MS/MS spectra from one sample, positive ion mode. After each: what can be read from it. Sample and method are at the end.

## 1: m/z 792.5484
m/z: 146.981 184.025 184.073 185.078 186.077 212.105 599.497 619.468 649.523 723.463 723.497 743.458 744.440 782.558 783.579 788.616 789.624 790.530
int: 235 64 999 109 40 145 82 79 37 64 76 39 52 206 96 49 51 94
assignment: - - - - - [C7H19NO4P+] - [C34H68O7P+] - - - - - - - - - -
What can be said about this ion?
Tentative composition C45H79NO8P+. Eluted at 10.3 min.

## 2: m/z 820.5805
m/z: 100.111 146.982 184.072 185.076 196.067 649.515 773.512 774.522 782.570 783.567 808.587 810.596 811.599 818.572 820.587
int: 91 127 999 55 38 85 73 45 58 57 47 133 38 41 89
assignment: [C6H14N+] - - - - - - - [C44H81NO8P+ (C3H2 lost)] - - - - - [C47H83NO8P+ (precursor)]
Which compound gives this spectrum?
Ion C47H83NO8P+, likely [M+H]+ of C47H82NO8P; structure open. Likely class: Glycerophospholipids. Eluted at 9.0 min.

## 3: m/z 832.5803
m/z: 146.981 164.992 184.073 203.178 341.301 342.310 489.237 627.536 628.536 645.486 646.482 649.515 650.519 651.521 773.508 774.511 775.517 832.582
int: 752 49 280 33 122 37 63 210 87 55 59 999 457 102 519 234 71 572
assignment: [C2H5NaO4P+] [C2H7NaO5P+] - - - - [C25H39NaO6P+] - [C35H76NNaO4P+] - [C35H69NO7P+] - - - [C43H75NaO8P+ (C3H9N lost)] - - [C46H84NNaO8P+ (precursor)]
Identity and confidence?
Tentative composition C46H84NNaO8P+. Likely class: Glycerophospholipids. Eluted at 9.6 min.

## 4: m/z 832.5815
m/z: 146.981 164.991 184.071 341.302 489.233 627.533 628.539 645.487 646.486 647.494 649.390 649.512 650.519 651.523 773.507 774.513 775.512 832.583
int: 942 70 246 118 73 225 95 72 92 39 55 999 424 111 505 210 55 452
assignment: [C2H5NaO4P+] [C2H7NaO5P+] - [C21H41O3+] - - - - - - - - [C37H74NNaO4P+] - [C43H75NaO8P+ (C3H9N lost)] - - [C46H84NNaO8P+ (precursor)]
Which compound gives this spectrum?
Tentative composition C46H84NNaO8P+. Likely class: Glycerophospholipids. Eluted at 10.1 min.

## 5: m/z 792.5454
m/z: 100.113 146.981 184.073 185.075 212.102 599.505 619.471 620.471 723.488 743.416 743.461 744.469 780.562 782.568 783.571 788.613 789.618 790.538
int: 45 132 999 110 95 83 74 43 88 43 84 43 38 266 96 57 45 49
assignment: [C6H14N+] - - - - [C39H67O4+] - - - - - - - - - - - -
What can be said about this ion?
Tentative composition C45H79NO8P+. Eluted at 9.8 min.

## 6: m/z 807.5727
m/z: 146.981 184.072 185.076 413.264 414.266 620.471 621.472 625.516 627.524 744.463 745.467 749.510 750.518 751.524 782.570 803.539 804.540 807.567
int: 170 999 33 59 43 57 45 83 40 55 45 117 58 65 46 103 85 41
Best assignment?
Probably PC 38:6, C46H80NO8P, as [M+H]+. The selected precursor is its M+1 isotope peak. Eluted at 9.7 min.

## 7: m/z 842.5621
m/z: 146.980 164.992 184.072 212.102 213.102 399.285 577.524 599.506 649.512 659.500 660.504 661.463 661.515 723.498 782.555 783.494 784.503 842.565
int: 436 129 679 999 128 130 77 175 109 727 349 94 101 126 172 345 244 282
assignment: - [C2H7NaO5P+] - - - - - [C39H67O4+] - - - - - - - [C44H73NaO8P+ (C3H9N lost)] [C44H74NaO8P+•] [C47H82NNaO8P+ (precursor)]
What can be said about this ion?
Ion C47H82NNaO8P+, likely [M+Na]+ of C47H82NO8P; structure open. Likely class: Glycerophospholipids. Eluted at 8.9 min.

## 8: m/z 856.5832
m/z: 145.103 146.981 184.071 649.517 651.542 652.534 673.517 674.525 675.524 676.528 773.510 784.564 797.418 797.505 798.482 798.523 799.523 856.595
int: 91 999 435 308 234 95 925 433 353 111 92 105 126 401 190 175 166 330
assignment: - [C2H5NaO4P+] - - - - - - - - - - - [C45H75NaO8P+ (C3H9N lost)] - - [C45H77NaO8P+ (C3H7N lost)] -
Best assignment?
Ion C48H84NNaO8P+, likely [M+Na]+ of C48H84NO8P; structure open. Likely class: Glycerophospholipids. A better scan would help confirm this. Eluted at 9.0 min.

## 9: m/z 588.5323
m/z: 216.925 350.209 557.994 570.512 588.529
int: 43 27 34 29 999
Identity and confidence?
Likely inorganic or metal-containing ion. A better scan would help confirm this. Eluted at 9.9 min.

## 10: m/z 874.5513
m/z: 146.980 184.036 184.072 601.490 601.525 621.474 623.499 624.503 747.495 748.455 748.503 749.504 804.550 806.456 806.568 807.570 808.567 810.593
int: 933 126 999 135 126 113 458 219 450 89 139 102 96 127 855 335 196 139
assignment: [C3HNO6+•] - - - - - - - - - - - - - - - - -
What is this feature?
Tentative composition C47H82NNaO10P+. Another ion of the same compound would help confirm this. Eluted at 8.4 min.

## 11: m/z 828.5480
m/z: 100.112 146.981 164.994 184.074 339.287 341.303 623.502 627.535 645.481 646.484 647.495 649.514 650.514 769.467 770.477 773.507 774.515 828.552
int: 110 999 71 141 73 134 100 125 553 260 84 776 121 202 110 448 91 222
assignment: [C6H14N+] [C2H5NaO4P+] - - - [C21H41O3+] - - - - - - - - [C42H70NNaO8P+ (C4H10 lost)] - - [C46H80NNaO8P+ (precursor)]
Best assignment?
Tentative composition C46H80NNaO8P+. Eluted at 10.2 min.

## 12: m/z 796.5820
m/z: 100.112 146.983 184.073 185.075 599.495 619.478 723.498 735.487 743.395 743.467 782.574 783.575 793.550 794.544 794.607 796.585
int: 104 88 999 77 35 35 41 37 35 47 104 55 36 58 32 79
assignment: [C6H14N+] [C4H4O4P+] - - - - [C41H72O8P+ (C4H11N lost)] - - - [C44H81NO8P+ (CH2 lost)] - - - - [C45H83NO8P+ (precursor)]
What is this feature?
Ion C45H83NO8P+, likely [M+H]+ of C45H82NO8P; structure open. Likely class: Glycerophospholipids. Eluted at 9.2 min.

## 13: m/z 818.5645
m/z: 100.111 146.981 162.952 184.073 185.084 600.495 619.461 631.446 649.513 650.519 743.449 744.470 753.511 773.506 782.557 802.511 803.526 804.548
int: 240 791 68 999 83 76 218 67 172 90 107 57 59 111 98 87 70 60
assignment: [C6H14N+] - - - - - - [C38H64O5P+] - - - - - [C45H74O8P+ (C2H7N lost)] - - - [C46H79NO8P+ (CH2 lost)]
Best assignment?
Ion C47H81NO8P+, likely [M+H-H2O]+ of C47H82NO9P; structure open. Likely class: Glycerophospholipids. Eluted at 9.6 min.

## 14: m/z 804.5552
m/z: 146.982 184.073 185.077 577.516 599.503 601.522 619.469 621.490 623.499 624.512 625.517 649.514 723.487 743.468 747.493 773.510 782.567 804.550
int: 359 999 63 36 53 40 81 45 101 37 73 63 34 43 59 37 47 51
assignment: - - - - [C39H67O4+] - - - - - - - - - [C43H72O8P+ (C3H7N lost)] - - -
Best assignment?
Probably PC 38:7, C46H78NO8P, as [M+H]+. Eluted at 8.9 min.

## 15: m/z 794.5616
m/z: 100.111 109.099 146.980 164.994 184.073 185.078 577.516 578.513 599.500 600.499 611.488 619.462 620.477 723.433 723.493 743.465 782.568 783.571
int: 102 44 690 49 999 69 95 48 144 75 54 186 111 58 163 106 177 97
assignment: [C6H14N+] - - [C4H6O5P+] - - [C37H69O4+] [C36H68NO4+] [C39H67O4+] [C38H66NO4+] - - [C37H67NO4P+] - [C41H72O8P+ (C4H9N lost)] - - -
Which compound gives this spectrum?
Tentative composition C45H81NO8P+. Eluted at 9.7 min.

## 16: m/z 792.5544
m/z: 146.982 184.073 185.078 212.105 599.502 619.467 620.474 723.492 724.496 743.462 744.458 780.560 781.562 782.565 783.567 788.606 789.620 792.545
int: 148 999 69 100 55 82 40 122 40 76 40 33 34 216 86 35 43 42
assignment: - - - - [C39H67O4+] [C34H68O7P+] - [C41H72O8P+ (C4H7N lost)] - - - - - - - - - [C45H79NO8P+ (precursor)]
Best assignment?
Tentative composition C45H79NO8P+. Eluted at 9.3 min.

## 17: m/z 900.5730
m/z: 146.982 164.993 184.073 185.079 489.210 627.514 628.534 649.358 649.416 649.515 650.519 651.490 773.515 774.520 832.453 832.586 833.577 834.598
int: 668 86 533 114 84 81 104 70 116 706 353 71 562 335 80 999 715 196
assignment: [C2H5NaO4P+] [C2H7NaO5P+] - - - - - - [C35H63NaO7P+] - - - - - - - - -
Best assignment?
Tentative composition C49H84NNaO10P+. Another ion of the same compound would help confirm this. Eluted at 8.8 min.

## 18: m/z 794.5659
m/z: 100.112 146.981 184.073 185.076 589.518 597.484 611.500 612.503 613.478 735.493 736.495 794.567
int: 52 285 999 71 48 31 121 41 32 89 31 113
assignment: [C6H14N+] - - - [C38H69O4+] - - - - [C42H72O8P+ (C3H9N lost)] - [C45H81NO8P+ (precursor)]
Which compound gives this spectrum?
Tentative composition C45H81NO8P+. A better scan would help confirm this. Eluted at 8.5 min.

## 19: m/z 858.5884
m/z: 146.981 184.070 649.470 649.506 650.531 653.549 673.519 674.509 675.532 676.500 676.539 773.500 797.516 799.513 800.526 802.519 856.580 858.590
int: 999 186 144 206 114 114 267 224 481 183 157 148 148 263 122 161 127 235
assignment: [C2H5NaO4P+] - - - - - - - - - - [C42H73NNaO8P+•] - - [C45H78NaO8P+•] - - [C48H86NNaO8P+ (precursor)]
Identity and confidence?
Tentatively the lipid PC 40:5 (C48H86NO8P, [M+Na]+). A better scan would help confirm this. Eluted at 9.5 min.

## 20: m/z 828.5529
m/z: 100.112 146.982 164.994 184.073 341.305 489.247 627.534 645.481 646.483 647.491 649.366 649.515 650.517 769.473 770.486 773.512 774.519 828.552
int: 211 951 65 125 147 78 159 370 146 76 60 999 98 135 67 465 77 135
assignment: [C6H14N+] [C2H5NaO4P+] - - [C21H41O3+] - - - - - - - - [C43H71NaO8P+ (C3H9N lost)] - - - [C46H80NNaO8P+ (precursor)]
What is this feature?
Tentative composition C46H80NNaO8P+. Eluted at 9.6 min.

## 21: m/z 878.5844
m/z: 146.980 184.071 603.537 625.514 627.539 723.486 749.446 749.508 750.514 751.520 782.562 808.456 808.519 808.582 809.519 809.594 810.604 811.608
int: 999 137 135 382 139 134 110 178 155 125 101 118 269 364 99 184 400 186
assignment: [C2H5NaO4P+] - [C39H71O4+] - - - - - - - [C42H82NNaO8P+ (C5H4O2 lost)] - - - - - - -
What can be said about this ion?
Tentative composition C47H86NNaO10P+. Another ion of the same compound would help confirm this. Eluted at 9.6 min.

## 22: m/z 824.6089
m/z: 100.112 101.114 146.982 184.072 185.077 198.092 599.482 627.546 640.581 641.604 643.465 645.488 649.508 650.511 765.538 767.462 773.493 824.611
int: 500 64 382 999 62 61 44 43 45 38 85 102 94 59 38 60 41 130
assignment: [C6H14N+] - - - - [C13H12NO+] - - - - [C36H68O7P+] - - [C35H73NO7P+] - - - -
What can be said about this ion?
Tentative composition C47H87NO8P+. Eluted at 9.1 min.

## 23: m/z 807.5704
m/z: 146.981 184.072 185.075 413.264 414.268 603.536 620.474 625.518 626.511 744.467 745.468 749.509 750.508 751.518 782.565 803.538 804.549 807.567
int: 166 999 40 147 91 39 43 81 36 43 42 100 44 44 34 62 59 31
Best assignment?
Tentatively the lipid PC 38:6 (C46H80NO8P, [M+H]+). The selected precursor is its M+1 isotope peak. Eluted at 10.3 min.

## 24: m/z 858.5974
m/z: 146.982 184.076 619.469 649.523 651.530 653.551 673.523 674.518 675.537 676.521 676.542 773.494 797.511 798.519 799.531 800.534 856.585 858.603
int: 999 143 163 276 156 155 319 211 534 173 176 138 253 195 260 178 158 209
assignment: [C2H5NaO4P+] - - - - - - - [C45H71O4+] - - [C42H73NNaO8P+•] - - - [C45H78NaO8P+•] - [C48H86NNaO8P+ (precursor)]
What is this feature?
Probably PC 40:5, C48H86NO8P, as [M+Na]+. Eluted at 9.4 min.

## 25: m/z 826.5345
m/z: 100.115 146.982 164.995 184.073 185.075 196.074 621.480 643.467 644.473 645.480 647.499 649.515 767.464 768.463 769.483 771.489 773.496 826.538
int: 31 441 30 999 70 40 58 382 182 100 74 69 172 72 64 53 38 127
assignment: - - - - - - - - - - - - [C45H68O8P+ (C3H9N lost)] [C44H67NO8P+ (C4H10 lost)] [C45H70O8P+ (C3H7N lost)] [C45H72O8P+ (C3H5N lost)] - [C48H77NO8P+ (precursor)]
Annotation?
Tentative composition C48H77NO8P+. A better scan would help confirm this. Eluted at 8.6 min.

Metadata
Source given for the study: animalia
MS platform: maXis
Preparation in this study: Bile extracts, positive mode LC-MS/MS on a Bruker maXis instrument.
Material: bile
Method: positive mode LC-MS/MS, maXis
Dataset: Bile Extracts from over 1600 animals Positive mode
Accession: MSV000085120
